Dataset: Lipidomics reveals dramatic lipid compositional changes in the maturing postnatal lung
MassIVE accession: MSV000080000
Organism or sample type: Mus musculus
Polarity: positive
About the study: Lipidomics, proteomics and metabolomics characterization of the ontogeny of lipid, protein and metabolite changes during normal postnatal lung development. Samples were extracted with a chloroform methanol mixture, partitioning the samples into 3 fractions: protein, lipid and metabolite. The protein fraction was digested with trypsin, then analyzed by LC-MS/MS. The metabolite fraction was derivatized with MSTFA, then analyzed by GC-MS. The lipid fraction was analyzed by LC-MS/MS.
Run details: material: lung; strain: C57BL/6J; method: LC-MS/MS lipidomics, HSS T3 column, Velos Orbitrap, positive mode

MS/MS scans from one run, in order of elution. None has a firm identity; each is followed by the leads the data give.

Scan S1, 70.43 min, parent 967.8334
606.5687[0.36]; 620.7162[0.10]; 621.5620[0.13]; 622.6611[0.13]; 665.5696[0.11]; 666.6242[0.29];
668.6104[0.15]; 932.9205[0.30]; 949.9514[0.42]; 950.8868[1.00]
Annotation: Best ion formula, uncertain: C61H111N2O6+. Another ion of the same compound would help confirm this. Much of the strong signal is not assigned to this ion.

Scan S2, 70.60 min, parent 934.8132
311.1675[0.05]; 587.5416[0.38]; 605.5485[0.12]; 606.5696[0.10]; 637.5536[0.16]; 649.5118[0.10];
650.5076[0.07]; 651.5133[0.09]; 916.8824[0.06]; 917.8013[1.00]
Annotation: Best ion formula, uncertain: C61H108NO5+. A better scan would help confirm this.

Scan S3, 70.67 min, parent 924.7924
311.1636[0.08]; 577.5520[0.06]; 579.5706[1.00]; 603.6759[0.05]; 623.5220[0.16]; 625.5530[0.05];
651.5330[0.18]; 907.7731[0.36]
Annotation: Ion formula C59H106NO6+; adduct and structure open. Likely class: Glycerolipids. A better scan would help confirm this. Estimated probability 0.96.
Peak assignments: 311.1636 C20H23O3+ | 577.5520 C38H73O3+ | 579.5706 C41H73N+• | 603.6759 C43H87+ | 623.5220 C38H71O6+ | 625.5530 C42H73O3+ | 651.5330 C43H71O4+ | 907.7731 C59H103O6+ loss of NH3

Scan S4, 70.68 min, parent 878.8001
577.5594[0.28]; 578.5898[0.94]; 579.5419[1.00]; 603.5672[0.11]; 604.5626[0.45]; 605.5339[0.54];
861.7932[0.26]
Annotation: Best ion formula, uncertain: C55H106NO6+. What was isolated is the M+2 isotope of that ion.

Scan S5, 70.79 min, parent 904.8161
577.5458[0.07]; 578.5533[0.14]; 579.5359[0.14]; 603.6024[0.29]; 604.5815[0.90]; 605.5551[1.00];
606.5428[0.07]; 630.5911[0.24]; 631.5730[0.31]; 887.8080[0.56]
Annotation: Best ion formula, uncertain: C57H108NO6+. What was isolated is the M+2 isotope of that ion.

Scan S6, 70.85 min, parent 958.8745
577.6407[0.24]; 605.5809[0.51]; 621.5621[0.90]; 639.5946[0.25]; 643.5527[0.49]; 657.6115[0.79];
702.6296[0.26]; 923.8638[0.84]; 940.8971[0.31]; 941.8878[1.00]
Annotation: Ion formula C61H116NO6+; adduct and structure open. A better scan would help confirm this.

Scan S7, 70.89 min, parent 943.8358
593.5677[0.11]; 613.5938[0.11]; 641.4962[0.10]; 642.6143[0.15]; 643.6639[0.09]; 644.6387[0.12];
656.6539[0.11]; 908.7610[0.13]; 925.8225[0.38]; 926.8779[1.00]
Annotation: Best ion formula, uncertain: C59H111N2O6+. Another ion of the same compound would help confirm this.

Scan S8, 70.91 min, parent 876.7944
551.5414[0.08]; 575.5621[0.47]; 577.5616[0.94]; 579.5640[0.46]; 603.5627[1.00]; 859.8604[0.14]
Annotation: Ion formula C55H106NO6+; adduct and structure open. A better scan would help confirm this.

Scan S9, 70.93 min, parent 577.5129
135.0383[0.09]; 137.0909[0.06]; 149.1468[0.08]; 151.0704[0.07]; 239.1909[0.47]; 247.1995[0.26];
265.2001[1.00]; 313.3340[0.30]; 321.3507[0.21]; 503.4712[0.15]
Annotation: Ion formula C37H69O4+; adduct and structure open. A better scan would help confirm this. Much of the strong signal is not assigned to this ion.

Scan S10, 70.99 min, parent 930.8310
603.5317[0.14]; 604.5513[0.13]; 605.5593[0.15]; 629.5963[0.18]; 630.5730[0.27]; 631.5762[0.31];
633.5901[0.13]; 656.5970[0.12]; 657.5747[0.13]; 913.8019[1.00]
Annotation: Best ion formula, uncertain: C59H110NO6+. Likely class: Glycerolipids. What was isolated is the M+2 isotope of that ion. Estimated probability 0.88.

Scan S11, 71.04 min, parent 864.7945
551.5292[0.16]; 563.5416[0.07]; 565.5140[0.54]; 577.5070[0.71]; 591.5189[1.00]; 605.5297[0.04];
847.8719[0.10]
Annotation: Ion formula C54H106NO6+; adduct and structure open. Likely class: Glycerolipids. A better scan would help confirm this. Estimated probability 0.98.
Peak assignments: 565.5140 C36H69O4+ | 591.5189 C37H69NO4+•

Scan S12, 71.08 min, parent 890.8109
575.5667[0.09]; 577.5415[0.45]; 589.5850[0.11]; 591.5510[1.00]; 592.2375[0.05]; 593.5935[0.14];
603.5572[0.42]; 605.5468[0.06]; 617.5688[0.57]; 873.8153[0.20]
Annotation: Ion formula C56H108NO6+; adduct and structure open. A better scan would help confirm this.

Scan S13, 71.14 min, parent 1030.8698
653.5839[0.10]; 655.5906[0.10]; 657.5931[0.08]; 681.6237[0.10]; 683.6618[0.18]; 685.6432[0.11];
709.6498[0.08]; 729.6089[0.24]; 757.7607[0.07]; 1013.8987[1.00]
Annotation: Best ion formula, uncertain: C67H116NO6+. Much of the strong signal is not assigned to this ion.

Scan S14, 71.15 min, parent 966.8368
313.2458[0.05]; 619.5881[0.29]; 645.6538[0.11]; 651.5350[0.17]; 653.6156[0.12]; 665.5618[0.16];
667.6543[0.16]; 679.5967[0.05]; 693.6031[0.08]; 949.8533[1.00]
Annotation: Best ion formula, uncertain: C62H112NO6+. A better scan would help confirm this.

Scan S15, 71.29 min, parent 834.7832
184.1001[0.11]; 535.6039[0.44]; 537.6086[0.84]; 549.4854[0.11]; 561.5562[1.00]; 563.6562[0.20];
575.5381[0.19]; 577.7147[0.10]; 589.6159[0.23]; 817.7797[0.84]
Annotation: Best ion formula, uncertain: C53H104NO5+.
